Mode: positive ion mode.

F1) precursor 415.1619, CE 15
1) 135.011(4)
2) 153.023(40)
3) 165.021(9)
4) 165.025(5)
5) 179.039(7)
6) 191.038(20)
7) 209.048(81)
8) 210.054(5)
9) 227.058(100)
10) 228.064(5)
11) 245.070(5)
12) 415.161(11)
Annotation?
Likely metal adduct ion. (p = 0.53). Eluted at 268 s.

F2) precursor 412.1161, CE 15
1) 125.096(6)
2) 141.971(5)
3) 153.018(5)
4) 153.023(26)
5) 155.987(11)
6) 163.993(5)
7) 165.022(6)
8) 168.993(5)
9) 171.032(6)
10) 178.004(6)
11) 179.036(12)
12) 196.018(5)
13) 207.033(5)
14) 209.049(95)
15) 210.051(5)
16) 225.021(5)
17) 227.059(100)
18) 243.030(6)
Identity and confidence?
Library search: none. Tentative formulas, best first: C17H22N3O7S+ (100% of fragment height). Top candidate: [M+H]+ of C17H21N3O7S. Assuming C17H22N3O7S+: main product ions: 227.059 C7H15O6S+, 209.049 C7H13O5S+, 207.033 C7H11O5S+, 196.018 C7H6N3O2S+, 179.036 C9H7O4+, 165.022 C5H9O4S+, 155.987 C4H2N3O2S+, 153.023 C4H9O4S+, 141.971 C3N3O2S+, 125.096 C8H13O+. Eluted at 270 s.

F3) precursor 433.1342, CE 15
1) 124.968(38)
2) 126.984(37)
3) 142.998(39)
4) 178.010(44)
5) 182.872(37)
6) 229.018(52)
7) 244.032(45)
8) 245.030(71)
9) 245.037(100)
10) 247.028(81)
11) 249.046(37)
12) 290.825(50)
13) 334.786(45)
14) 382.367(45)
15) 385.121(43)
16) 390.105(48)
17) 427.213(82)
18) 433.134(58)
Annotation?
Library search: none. No confident formula. Eluted at 270 s.

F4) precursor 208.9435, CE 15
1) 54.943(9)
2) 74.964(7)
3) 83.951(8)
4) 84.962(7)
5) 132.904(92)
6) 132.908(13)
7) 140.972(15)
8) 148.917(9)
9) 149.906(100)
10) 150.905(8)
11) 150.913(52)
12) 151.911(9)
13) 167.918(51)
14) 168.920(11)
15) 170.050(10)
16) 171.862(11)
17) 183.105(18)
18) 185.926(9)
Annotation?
Likely inorganic or metal-containing ion. (p = 0.80). Eluted at 300 s.

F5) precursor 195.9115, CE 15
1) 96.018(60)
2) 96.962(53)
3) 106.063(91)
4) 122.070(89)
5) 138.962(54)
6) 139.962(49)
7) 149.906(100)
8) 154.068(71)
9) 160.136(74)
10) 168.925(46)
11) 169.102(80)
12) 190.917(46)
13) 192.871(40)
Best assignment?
Likely inorganic or metal-containing ion. This scan alone may not settle the call. (p = 0.78). Eluted at 313 s.

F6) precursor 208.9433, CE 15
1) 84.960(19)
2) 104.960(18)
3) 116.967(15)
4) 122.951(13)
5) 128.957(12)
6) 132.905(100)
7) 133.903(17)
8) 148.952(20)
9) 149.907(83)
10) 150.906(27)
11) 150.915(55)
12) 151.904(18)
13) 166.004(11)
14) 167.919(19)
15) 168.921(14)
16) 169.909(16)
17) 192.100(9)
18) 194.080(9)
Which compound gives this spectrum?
Likely inorganic or metal-containing ion. (p = 0.80). Eluted at 325 s.

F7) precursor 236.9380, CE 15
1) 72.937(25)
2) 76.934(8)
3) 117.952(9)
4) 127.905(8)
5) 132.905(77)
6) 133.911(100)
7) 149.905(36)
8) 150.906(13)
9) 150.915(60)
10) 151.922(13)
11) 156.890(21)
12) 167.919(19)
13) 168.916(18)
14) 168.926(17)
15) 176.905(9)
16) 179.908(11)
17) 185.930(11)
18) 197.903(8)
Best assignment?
Likely inorganic or metal-containing ion. This scan alone may not settle the call. (p = 0.78). Eluted at 327 s.

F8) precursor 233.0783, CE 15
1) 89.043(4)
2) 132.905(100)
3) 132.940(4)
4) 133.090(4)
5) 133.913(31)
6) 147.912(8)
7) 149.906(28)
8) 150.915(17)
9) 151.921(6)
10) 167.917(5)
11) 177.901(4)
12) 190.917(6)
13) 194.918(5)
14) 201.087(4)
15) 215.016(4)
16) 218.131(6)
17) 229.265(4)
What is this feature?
Likely inorganic or metal-containing ion. (p = 0.80). Eluted at 342 s.

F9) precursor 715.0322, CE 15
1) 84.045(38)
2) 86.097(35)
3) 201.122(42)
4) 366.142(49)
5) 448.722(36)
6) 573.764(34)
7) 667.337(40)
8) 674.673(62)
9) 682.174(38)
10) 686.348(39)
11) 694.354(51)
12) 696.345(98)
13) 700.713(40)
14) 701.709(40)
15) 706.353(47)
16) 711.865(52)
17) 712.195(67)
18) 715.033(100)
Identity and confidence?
Likely multiply charged ion. This ion alone may not settle the call. (p = 0.90) The spectrum may be mixed. Eluted at 355 s.

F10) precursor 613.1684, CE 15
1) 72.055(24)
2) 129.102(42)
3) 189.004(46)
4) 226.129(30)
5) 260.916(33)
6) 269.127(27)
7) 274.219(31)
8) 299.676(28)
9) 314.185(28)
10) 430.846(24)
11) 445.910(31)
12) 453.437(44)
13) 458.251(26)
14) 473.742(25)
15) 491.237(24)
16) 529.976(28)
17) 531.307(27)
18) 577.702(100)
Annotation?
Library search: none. No confident formula. The spectrum may be mixed. Eluted at 357 s.

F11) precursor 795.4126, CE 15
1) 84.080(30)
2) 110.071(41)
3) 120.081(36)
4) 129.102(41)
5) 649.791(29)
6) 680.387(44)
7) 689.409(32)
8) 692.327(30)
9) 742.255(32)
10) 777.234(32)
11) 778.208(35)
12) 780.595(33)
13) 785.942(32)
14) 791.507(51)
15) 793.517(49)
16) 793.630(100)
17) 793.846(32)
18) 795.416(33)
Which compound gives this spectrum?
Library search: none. No confident formula. The spectrum may be mixed. Eluted at 366 s.

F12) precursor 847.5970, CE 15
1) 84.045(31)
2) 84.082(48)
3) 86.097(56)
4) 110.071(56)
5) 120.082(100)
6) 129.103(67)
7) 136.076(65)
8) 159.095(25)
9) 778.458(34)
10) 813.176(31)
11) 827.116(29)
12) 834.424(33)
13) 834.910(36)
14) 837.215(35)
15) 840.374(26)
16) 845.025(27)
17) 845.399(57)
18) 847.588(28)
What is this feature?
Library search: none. No confident formula. The spectrum may be mixed. Eluted at 373 s.

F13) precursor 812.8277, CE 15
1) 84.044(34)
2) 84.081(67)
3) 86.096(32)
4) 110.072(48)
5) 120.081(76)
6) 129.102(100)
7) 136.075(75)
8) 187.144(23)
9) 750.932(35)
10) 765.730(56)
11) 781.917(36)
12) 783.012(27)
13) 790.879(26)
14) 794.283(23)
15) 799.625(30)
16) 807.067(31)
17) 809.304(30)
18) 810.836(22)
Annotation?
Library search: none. No confident formula. The spectrum may be mixed. Eluted at 373 s.

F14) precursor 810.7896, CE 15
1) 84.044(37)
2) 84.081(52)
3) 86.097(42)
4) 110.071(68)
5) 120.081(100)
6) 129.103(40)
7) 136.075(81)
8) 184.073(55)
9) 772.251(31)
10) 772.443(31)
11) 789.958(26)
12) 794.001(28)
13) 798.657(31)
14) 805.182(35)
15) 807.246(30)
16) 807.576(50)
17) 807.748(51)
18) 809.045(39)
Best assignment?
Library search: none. No confident formula. The spectrum may be mixed. Eluted at 374 s.

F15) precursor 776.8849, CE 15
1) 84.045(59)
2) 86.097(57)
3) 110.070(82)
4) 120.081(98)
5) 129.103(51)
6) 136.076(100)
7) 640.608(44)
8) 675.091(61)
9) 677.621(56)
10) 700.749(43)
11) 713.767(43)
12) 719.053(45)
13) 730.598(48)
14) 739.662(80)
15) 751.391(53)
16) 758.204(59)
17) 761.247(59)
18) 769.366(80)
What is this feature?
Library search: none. No confident formula. The spectrum may be mixed. Eluted at 375 s.

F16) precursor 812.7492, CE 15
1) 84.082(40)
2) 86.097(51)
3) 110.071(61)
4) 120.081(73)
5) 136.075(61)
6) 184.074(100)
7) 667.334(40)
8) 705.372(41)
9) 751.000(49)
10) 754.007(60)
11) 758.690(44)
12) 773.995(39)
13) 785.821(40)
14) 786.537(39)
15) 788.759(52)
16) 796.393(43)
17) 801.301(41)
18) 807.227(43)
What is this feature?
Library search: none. No confident formula. The spectrum may be mixed. Eluted at 378 s.

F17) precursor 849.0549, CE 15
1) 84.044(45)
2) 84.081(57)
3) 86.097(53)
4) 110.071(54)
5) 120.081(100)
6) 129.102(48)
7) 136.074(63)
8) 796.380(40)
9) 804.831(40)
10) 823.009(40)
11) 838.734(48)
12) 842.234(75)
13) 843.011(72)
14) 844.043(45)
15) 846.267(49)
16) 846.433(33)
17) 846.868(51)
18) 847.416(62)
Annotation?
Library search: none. No confident formula. The spectrum may be mixed. Eluted at 379 s.

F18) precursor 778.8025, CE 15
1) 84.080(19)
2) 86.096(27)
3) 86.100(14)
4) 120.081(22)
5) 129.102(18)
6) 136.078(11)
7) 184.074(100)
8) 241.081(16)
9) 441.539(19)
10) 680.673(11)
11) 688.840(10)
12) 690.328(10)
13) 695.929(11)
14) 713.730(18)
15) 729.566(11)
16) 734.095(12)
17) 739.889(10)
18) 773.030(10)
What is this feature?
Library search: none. No confident formula. The spectrum may be mixed. Eluted at 380 s.

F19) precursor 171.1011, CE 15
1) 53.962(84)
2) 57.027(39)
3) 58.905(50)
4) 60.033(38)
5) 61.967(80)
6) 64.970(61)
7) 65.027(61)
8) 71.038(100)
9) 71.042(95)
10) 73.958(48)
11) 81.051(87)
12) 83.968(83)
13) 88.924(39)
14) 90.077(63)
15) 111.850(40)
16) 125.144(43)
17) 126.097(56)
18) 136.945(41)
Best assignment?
Tentative composition C9H15O3+. May be an in-source fragment. Some main peaks are unassigned, so the spectrum may be mixed. Eluted at 381 s.

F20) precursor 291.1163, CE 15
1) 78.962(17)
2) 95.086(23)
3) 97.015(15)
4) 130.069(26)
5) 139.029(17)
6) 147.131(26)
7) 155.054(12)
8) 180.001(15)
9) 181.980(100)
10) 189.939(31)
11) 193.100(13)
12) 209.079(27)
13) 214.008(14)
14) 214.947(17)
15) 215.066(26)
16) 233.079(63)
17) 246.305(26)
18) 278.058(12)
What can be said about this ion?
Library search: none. No confident formula. Eluted at 383 s.

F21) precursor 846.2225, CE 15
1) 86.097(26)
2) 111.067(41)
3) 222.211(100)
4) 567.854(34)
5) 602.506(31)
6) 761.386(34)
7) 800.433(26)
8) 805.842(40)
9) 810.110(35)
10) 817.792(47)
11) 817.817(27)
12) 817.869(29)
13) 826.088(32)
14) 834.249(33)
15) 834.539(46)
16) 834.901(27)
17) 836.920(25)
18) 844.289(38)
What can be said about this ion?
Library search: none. No confident formula. The spectrum may be mixed. Eluted at 392 s.

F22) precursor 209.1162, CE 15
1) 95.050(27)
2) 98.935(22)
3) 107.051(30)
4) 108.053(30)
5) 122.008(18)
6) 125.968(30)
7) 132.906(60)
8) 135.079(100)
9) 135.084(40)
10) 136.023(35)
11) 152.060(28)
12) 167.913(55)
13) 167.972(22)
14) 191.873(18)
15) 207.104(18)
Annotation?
Tentative composition C12H17O3+. Some main peaks are unassigned, so the spectrum may be mixed. Eluted at 400 s.

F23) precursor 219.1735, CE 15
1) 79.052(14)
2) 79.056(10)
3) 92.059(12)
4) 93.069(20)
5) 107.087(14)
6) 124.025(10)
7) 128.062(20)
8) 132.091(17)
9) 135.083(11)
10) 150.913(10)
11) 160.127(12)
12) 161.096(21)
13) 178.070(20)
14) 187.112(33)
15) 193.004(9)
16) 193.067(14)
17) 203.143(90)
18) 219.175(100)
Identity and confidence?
Tentative composition C15H23O+. Eluted at 408 s.

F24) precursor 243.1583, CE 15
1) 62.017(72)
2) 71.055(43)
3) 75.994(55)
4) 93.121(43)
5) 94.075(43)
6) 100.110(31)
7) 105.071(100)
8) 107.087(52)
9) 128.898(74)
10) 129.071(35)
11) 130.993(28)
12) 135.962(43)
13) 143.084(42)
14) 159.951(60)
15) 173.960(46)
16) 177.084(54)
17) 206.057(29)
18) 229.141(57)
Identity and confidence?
Tentative composition C13H23O4+. This scan alone may not settle the call. Some main peaks are unassigned, so the spectrum may be mixed. Eluted at 412 s.

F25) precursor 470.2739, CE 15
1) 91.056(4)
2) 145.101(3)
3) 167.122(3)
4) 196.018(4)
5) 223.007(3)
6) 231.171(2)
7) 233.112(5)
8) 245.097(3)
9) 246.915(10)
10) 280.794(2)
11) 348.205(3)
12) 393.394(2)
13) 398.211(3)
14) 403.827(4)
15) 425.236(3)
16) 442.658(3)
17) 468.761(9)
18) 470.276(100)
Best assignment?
Likely multiply charged ion. This ion alone may not settle the call. (p = 0.90). Eluted at 420 s.

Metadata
Instrument: Waters SYNAPT G2-S
